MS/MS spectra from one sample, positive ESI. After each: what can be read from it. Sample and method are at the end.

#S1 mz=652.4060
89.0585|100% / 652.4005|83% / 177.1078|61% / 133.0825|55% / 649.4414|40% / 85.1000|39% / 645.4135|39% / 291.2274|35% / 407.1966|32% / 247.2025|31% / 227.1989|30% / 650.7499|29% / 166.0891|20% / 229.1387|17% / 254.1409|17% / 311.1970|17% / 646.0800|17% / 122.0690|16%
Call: By mass alone: 85.1000 C6H13+. Eluted at 6.1 min.

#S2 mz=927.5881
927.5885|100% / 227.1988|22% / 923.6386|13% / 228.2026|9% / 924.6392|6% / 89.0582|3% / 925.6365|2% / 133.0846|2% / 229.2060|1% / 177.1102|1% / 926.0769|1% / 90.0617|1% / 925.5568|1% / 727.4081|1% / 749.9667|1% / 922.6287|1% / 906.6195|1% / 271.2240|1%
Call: Best ion formula, uncertain: C44H88NaO18+. A better scan would help confirm this. Eluted at 6.2 min.

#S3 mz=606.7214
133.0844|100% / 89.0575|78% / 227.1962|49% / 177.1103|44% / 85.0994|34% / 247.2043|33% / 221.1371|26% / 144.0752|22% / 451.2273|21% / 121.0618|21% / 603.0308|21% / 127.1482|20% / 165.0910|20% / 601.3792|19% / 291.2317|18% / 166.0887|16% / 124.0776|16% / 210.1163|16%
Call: By mass alone: 127.1482 C9H19+. Eluted at 6.2 min.

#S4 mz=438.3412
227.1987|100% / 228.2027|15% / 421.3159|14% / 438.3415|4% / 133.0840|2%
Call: [M+NH4]+ of C22H44O7; probably CCCCCCCCCCCC(=O)OCCOCCOCCOCCOCCO or a near isomer. Class: Fatty Acyls. (p = 0.75). Eluted at 6.4 min.
Fragment ions: 227.1987 C14H27O2+ | 421.3159 C22H45O7+ loss of NH3 | 438.3415 precursor
Ranked candidates for C22H44O7 [M+NH4]+: CCCCCCCCCCCC(=O)OCCOCCOCCOCCOCCO 0.75 | not listed 0.25

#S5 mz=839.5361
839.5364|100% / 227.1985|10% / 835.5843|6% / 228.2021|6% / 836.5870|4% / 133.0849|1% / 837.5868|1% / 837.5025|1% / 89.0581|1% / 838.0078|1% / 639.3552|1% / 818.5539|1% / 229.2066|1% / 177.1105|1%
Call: Best ion formula, uncertain: C40H80NaO16+. Eluted at 6.2 min.

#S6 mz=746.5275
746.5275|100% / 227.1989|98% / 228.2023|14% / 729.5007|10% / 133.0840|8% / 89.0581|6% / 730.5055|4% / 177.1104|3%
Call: [M+NH4]+ of C36H72O14; probably CCCCCCCCCCCC(=O)OCCOCCOCCOCCOCCOCCOCCOCCOCCOCCOCCOCCO or a near isomer. Class: Fatty Acyls. (p = 0.72). Eluted at 6.2 min.
Fragment ions: 227.1989 C14H27O2+ | 729.5007 C36H73O14+ loss of NH3 | 746.5275 precursor
Ranked candidates for C36H72O14 [M+NH4]+: CCCCCCCCCCCC(=O)OCCOCCOCCOCCOCCOCCOCCOCCOCCOCCOCCOCCO 0.72 | not listed 0.28

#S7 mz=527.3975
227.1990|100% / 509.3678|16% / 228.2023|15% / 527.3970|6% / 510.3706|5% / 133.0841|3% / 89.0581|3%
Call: Ranked ion formulas (unconfirmed): C31H51N4O3+ 0.08. Eluted at 6.3 min.

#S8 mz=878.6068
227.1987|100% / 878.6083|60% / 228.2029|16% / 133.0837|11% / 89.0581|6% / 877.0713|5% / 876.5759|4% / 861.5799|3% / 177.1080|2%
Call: Best ion formula, uncertain: C42H88NO17+. This ion alone may not settle the call. Eluted at 6.2 min.

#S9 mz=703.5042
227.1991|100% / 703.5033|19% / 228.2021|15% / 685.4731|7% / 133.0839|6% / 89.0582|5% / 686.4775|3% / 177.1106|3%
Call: Ion C34H72NO13+, likely [M+NH4]+ of C34H68O13; structure open. What was isolated is the M+1 isotope of that ion. (p = 0.75). Eluted at 6.2 min.

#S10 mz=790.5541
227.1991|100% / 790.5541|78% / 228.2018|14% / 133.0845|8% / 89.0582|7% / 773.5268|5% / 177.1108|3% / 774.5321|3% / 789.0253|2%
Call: [M+NH4]+ of C38H76O15; probably CCCCCCCCCCCC(=O)OCCOCCOCCOCCOCCOCCOCCOCCOCCOCCOCCOCCOCCO or a near isomer. Class: Fatty Acyls. (p = 0.74). Eluted at 6.2 min.
Fragment ions: 227.1991 C14H27O2+ | 773.5268 C38H77O15+ loss of NH3 | 790.5541 precursor
Ranked candidates for C38H76O15 [M+NH4]+: CCCCCCCCCCCC(=O)OCCOCCOCCOCCOCCOCCOCCOCCOCCOCCOCCOCCOCCO 0.74 | not listed 0.26

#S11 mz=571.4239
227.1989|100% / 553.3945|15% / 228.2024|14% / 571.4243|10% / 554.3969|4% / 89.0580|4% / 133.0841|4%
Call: Ranked ion formulas (unconfirmed): C33H55N4O4+ 0.09. Eluted at 6.3 min.

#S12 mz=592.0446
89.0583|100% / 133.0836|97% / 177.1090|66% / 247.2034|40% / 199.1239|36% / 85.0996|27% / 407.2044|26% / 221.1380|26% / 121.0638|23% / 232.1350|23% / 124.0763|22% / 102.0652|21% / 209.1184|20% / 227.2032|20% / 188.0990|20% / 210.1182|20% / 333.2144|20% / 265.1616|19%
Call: By mass alone: 124.0763 C7H10NO+, 102.0652 C3H8N3O+. Eluted at 6.2 min.

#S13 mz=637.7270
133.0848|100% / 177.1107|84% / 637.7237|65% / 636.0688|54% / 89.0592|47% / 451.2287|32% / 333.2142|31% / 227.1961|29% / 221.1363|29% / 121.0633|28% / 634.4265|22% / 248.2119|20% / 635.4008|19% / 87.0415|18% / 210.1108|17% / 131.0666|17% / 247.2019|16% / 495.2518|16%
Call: By mass alone: 89.0592 C4H9O2+. Commonly read as 89.0592 (polyethylene glycol unit), though other structures fit. Eluted at 6.1 min.

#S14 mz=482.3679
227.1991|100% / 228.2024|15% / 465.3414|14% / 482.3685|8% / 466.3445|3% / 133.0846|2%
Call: [M+NH4]+ of C24H48O8; probably CCCCCCCCCCCC(=O)OCCOCCOCCOCCOCCOCCO or a near isomer. Class: Fatty Acyls. (p = 0.77). Eluted at 6.3 min.
Fragment ions: 227.1991 C14H27O2+ | 465.3414 C24H49O8+ loss of NH3 | 482.3685 precursor
Ranked candidates for C24H48O8 [M+NH4]+: CCCCCCCCCCCC(=O)OCCOCCOCCOCCOCCOCCO 0.77 | not listed 0.23

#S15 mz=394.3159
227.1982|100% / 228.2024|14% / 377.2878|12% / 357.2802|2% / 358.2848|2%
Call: Ion C20H44NO6+, likely [M+NH4]+ of C20H40O6; structure open. Much of the strong signal is not assigned to this ion. Eluted at 6.4 min.

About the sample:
Organism or sample type: Homo sapiens
MS platform: maXis impact HD
Method: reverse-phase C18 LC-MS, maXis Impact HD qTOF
Extract: 90% ethanol-water
Material: stool (fecal swab)
Title: American Gut Phase 1 - Metabolomics
